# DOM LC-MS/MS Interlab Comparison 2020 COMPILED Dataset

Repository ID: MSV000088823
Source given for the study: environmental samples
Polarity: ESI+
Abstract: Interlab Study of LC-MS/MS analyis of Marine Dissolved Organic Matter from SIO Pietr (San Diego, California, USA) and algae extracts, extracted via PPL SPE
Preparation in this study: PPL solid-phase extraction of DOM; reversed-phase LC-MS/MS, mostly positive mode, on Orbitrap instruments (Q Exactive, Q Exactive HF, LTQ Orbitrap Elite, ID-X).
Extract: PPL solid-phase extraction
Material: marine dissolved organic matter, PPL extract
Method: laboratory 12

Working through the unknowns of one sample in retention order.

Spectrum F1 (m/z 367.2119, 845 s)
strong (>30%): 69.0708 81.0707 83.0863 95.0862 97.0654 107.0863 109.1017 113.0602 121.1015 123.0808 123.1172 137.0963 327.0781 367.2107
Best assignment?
Main product ions: 137.0963 C9H13O+, 123.1172 C9H15+, 109.1017 C8H13+, 97.0654 C6H9O+, 95.0862 C7H11+, 69.0708 C5H9+. Tentative composition C20H31O6+.

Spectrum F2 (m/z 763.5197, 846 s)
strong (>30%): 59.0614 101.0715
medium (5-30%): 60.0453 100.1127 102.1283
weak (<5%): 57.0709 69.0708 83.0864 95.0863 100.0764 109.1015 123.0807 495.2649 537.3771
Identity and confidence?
By mass alone: 102.1283 C6H16N+, 101.0715 C4H9N2O+, 100.1127 C6H14N+, 60.0453 C2H6NO+, 59.0614 C2H7N2+.

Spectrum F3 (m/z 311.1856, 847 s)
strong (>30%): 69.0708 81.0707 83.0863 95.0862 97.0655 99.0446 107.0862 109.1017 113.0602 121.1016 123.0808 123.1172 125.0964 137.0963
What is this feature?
Tentative composition C17H27O5+. This ion alone may not settle the call.

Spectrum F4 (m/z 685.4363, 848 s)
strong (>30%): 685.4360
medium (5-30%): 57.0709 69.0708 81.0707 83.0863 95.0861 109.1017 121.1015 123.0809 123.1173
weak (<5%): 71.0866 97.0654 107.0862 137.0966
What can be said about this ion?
[M+Na]+ of C42H63O4P, probably Tris(2,4-di-tert-butylphenyl)phosphate, CC(C)(C)c1ccc(OP(=O)(Oc2ccc(C(C)(C)C)cc2C(C)(C)C)Oc2ccc(C(C)(C)C)cc2C(C)(C)C)c(C(C)(C)C)c1. This ion alone may not settle the call.

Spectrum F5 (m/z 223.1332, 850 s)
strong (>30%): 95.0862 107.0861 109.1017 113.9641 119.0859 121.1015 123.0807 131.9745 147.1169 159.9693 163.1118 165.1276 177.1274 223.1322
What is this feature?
Mass differences fit CH2O2 to 177.1274, C2H4O2 to 163.1118. C13H19O3+; most likely C13H18O3 as [M+H]+. No structure assigned.

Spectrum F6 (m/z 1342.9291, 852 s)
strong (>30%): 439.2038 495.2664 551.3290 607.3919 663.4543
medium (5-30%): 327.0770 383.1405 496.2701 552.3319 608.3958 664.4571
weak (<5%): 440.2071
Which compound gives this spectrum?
Ion formula C84H130NO8P2+; adduct and structure open. This ion alone may not settle the call. Much of the strong signal is not assigned to this ion.

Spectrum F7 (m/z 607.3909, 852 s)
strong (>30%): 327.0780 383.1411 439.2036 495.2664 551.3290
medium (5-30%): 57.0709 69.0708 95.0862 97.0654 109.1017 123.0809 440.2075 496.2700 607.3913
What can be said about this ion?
Mass differences fit C4H8 to 551.3290. Fragments: 495.2664 C30H40O4P+, 439.2036 C26H32O4P+, 383.1411 C22H24O4P+. C38H56O4P+; most likely C38H55O4P as [M+H]+. No structure assigned. Likely class: Organic phosphoric acids and derivatives.
Possible structures for C38H55O4P [M+H]+ (probability): CC(C)(C)c1ccc(OP(=O)(Oc2ccc(C(C)(C)C)cc2C(C)(C)C)Oc2ccc(C(C)(C)C)cc2C(C)(C)C)cc1 (in silico) 0.20; none of these 0.80

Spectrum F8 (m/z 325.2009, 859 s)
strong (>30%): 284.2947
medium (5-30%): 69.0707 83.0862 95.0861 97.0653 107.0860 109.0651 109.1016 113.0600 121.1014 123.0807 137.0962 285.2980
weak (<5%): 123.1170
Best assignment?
By mass alone: 109.1016 C8H13+, 97.0653 C6H9O+, 95.0861 C7H11+, 83.0862 C6H11+, 69.0707 C5H9+.
